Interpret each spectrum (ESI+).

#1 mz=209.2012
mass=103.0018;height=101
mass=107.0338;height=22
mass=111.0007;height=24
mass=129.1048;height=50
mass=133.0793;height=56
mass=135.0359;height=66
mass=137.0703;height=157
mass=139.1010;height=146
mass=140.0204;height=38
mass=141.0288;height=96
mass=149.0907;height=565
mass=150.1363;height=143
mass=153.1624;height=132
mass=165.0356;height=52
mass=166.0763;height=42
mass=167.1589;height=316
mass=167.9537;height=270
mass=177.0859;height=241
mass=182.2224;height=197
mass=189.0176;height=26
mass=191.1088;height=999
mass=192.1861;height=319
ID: Unassigned. RT = 41.3 min

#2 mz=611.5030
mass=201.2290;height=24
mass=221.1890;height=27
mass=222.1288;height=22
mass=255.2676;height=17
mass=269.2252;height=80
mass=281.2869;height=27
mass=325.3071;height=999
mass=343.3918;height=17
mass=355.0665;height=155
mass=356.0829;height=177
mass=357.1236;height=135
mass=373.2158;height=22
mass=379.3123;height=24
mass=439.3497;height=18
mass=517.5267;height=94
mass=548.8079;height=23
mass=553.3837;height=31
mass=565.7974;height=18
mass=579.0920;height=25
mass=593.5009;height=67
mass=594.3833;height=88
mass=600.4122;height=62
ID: Best ion formula, uncertain: C40H67O4+. RT = 42.6 min

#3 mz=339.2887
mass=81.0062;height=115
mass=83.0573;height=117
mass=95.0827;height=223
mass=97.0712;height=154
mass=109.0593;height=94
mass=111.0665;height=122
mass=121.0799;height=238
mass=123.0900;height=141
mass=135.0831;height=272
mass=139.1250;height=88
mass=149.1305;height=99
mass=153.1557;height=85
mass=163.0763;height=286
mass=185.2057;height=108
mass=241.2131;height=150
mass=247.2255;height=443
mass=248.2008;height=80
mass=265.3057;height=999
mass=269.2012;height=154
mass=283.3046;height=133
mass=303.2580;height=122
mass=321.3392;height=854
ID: Ion formula C21H39O3+; adduct and structure open. A better scan would help confirm this. RT = 42.6 min

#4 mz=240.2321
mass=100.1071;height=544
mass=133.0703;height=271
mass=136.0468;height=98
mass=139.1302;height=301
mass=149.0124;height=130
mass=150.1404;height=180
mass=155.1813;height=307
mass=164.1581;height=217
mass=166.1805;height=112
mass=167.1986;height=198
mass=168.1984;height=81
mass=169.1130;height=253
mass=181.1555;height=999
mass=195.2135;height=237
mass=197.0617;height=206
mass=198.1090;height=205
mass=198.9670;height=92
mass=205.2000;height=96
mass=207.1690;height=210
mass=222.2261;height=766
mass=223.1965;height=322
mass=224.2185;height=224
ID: Best ion formula, uncertain: C15H30NO+. Much of the strong signal is not assigned to this ion. RT = 43.8 min

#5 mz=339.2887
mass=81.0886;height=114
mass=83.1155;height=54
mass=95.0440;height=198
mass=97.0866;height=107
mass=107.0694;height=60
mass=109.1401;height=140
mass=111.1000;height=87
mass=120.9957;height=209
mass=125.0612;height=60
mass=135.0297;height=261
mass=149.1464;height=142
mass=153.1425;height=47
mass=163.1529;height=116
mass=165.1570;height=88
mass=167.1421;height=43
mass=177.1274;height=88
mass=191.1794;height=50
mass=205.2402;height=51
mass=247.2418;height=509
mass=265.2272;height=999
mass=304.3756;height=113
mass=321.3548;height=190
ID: Ion formula C21H39O3+; adduct and structure open. A better scan would help confirm this. Much of the strong signal is not assigned to this ion. RT = 48.4 min

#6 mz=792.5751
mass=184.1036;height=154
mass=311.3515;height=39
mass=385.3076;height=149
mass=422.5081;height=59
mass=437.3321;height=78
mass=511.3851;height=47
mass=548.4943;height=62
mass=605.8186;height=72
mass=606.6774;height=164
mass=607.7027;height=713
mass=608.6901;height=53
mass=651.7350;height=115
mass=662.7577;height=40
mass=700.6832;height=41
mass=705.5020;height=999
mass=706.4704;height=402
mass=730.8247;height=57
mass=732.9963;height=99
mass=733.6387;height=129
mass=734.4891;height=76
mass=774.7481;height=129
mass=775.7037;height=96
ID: Best ion formula, uncertain: C42H83NO10P+. RT = 48.4 min

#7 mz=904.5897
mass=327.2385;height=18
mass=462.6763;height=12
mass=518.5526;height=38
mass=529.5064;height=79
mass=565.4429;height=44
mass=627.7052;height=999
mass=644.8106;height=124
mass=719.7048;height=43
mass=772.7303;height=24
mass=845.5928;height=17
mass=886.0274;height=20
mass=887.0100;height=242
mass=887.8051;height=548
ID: Best ion formula, uncertain: C47H87NO13P+. Much of the strong signal is not assigned to this ion. RT = 50.3 min

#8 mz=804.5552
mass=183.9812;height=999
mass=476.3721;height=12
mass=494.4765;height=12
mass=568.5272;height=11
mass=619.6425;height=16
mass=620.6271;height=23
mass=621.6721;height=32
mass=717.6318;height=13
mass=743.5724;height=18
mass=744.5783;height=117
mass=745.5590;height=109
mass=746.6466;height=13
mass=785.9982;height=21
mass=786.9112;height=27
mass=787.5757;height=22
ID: Best ion formula, uncertain: C46H79NO8P+. A better scan would help confirm this. RT = 51.2 min

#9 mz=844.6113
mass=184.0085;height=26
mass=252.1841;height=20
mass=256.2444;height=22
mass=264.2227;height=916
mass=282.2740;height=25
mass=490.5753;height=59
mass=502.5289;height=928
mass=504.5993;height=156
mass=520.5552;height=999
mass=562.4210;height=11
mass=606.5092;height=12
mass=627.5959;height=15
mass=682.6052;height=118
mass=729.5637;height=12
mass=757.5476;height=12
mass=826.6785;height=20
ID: Ion formula C46H86NO12+; adduct and structure open. A better scan would help confirm this. RT = 51.3 min

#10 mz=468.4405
mass=123.1168;height=16
mass=184.1695;height=10
mass=311.2945;height=113 C20H39O2+
mass=328.3212;height=139 C20H42NO2+
mass=368.3523;height=625 C23H46NO2+
mass=394.3676;height=8
mass=412.3788;height=28 C25H50NO3+ (C4H8 lost)
mass=468.4411;height=999 precursor
ID: [M+H]+ of C29H57NO3; a weak lead is CCCCCCCCCCCCCCCCCC(=O)OCCN1C(C)(C)CC(O)CC1(C)C or something close to it. Class: Fatty Acyls. RT = 51.8 min.
Ranked candidates for C29H57NO3 [M+H]+: CCCCCCCCCCCCCCCCCC(=O)OCCN1C(C)(C)CC(O)CC1(C)C 0.57; other 0.43

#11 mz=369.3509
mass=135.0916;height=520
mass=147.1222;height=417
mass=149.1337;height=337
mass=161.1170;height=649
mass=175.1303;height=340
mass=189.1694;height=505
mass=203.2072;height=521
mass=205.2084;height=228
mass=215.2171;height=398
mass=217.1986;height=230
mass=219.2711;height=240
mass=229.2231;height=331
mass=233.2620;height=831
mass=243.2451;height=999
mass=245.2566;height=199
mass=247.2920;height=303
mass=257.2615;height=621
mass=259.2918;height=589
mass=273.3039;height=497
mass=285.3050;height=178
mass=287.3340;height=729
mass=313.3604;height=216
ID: Ion formula C27H45+; adduct and structure open. A better scan would help confirm this. Much of the strong signal is not assigned to this ion. RT = 52.3 min

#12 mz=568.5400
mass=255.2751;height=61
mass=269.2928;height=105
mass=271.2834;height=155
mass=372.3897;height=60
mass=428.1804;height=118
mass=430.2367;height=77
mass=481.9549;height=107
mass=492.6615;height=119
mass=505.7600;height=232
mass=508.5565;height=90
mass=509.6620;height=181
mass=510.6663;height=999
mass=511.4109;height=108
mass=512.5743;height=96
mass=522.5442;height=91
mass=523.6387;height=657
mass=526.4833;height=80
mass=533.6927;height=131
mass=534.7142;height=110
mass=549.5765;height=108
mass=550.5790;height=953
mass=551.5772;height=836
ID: Reads as inorganic or metal-containing ion. RT = 53.1 min

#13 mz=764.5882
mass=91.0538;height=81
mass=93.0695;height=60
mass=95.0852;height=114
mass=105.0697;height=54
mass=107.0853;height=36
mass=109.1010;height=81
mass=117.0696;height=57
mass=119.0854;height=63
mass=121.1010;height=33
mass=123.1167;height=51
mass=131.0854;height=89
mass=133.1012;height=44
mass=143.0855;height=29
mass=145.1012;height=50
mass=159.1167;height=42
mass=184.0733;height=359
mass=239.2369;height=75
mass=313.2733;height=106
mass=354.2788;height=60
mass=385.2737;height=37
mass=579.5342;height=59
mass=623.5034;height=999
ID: By mass alone: 131.0854 C10H11+, 123.1167 C9H15+, 119.0854 C9H11+, 117.0696 C9H9+, 109.1010 C8H13+, 105.0697 C8H9+, 95.0852 C7H11+, 93.0695 C7H9+, 91.0538 C7H7+. RT = 53.8 min

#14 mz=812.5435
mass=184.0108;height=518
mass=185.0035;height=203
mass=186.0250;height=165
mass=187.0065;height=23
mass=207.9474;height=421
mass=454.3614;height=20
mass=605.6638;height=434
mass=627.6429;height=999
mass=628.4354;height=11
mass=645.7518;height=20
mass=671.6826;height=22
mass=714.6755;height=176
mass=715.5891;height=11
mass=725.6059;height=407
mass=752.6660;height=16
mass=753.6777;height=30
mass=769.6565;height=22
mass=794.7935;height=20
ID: Best ion formula, uncertain: C44H79NO10P+. Much of the strong signal is not assigned to this ion. RT = 55.4 min

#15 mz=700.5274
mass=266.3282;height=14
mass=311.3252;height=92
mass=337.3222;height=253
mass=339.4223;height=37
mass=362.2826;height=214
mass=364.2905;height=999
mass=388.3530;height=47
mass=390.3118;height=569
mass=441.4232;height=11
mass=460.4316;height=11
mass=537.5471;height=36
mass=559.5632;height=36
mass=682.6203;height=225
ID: Ion formula C39H75NO7P+; adduct and structure open. A better scan would help confirm this. RT = 56.9 min

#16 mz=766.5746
mass=184.0368;height=999 C4H11NO5P+
mass=184.8427;height=18
mass=480.4584;height=23
mass=526.4361;height=114 C31H61NO3P+
mass=625.6454;height=319
mass=668.6493;height=27
mass=706.6331;height=18
mass=707.6554;height=130
ID: Best ion formula, uncertain: C44H81NO7P+. Class: Glycerophospholipids. A better scan would help confirm this. RT = 57.0 min

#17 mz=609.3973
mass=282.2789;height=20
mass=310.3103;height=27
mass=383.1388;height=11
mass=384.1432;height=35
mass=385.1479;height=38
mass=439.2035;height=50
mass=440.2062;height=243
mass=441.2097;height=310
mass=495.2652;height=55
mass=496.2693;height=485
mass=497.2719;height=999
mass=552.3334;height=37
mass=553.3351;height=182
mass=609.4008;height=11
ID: Best ion formula, uncertain: C38H56O4P+. The selected precursor is its M+2 isotope peak. RT = 59.5 min

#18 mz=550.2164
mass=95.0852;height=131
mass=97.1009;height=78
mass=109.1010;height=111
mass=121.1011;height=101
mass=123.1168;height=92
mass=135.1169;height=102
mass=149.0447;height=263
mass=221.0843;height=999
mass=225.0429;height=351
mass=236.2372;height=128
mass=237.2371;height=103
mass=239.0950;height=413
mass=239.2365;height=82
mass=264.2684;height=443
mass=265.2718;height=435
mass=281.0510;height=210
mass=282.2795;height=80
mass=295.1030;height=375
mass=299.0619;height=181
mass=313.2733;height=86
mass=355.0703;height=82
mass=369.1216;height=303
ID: By mass alone: 135.1169 C10H15+, 123.1168 C9H15+, 121.1011 C9H13+, 109.1010 C8H13+, 97.1009 C7H13+, 95.0852 C7H11+. RT = 59.6 min

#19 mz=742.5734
mass=146.9818;height=177 C2H5NaO4P+
mass=184.0734;height=93
mass=339.2894;height=32
mass=353.3052;height=21
mass=365.3051;height=18
mass=379.3206;height=50 C24H43O3+
mass=537.5239;height=338 C35H69O3+
mass=559.5057;height=107
mass=683.4979;height=999 C37H73NaO7P+ (C3H9N lost)
mass=742.5713;height=294 precursor
ID: Best ion formula, uncertain: C40H82NNaO7P+. Class: Glycerophospholipids. RT = 61.0 min

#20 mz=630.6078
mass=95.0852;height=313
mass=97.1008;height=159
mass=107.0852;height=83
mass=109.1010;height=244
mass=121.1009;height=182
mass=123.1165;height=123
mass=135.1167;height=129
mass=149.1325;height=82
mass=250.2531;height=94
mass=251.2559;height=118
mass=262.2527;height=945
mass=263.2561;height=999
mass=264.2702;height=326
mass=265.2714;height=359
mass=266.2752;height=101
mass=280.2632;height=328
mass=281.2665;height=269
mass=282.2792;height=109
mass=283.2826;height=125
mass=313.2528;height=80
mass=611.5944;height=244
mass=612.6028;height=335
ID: By mass alone: 149.1325 C11H17+, 135.1167 C10H15+, 123.1165 C9H15+, 121.1009 C9H13+, 109.1010 C8H13+, 107.0852 C8H11+, 97.1008 C7H13+, 95.0852 C7H11+. RT = 62.7 min

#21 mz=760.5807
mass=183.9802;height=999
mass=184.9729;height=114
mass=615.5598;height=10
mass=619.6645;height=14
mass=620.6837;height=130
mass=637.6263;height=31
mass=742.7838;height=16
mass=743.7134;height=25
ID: A weak lead: PC 34:1, C42H82NO8P, [M+H]+. RT = 65.2 min

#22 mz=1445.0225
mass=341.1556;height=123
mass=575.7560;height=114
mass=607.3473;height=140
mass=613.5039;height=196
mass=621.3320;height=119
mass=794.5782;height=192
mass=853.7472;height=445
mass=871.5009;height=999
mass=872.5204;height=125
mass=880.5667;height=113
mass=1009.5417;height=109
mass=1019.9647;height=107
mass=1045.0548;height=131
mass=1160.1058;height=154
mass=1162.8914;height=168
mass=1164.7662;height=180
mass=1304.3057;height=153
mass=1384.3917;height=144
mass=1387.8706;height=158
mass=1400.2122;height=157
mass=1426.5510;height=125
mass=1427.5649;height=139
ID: Best ion formula, uncertain: C79H148NO17P2+. Much of the strong signal is not assigned to this ion. RT = 66.2 min

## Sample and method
Species: Homo sapiens
MS platform: LTQ Orbitrap Velos
Preparation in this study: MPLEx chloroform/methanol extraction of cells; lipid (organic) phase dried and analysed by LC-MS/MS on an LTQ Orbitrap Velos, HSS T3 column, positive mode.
Time: 48 h
Treatment: icMERS-CoV infection
Material: primary lung fibroblasts
Method: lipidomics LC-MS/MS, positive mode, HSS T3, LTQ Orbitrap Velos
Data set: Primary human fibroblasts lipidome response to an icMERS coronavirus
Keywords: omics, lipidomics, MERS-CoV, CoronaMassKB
